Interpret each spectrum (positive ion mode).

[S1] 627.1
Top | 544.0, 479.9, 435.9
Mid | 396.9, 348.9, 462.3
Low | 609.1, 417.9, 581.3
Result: Likely inorganic or metal-containing ion. (p = 0.65). It comes off at 10.4 min.

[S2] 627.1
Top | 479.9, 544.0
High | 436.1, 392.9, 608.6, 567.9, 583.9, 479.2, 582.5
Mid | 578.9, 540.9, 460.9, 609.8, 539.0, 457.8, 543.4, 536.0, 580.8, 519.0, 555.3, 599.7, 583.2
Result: Likely inorganic or metal-containing ion. (p = 0.65). It comes off at 11.4 min.

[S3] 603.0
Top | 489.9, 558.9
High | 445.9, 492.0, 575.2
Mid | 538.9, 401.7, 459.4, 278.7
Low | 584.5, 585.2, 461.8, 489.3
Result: Likely inorganic or metal-containing ion. (p = 0.65). It comes off at 12.2 min.

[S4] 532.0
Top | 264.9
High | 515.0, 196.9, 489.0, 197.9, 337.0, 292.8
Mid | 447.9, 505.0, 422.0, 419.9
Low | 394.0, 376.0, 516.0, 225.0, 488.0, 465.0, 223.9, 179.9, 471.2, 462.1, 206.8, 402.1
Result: Likely inorganic or metal-containing ion. (p = 0.65). It comes off at 14.5 min.

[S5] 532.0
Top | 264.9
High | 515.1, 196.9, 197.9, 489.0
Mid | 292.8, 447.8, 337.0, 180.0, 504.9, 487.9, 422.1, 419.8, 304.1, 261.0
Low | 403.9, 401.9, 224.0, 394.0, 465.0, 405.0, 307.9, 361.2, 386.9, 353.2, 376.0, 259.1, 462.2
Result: Likely inorganic or metal-containing ion. (p = 0.65). It comes off at 14.6 min.

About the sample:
Sample origin: Microcystis aeruginosa
MS platform: LCQ Classic
Project: Microcystis aeruginosa
Repository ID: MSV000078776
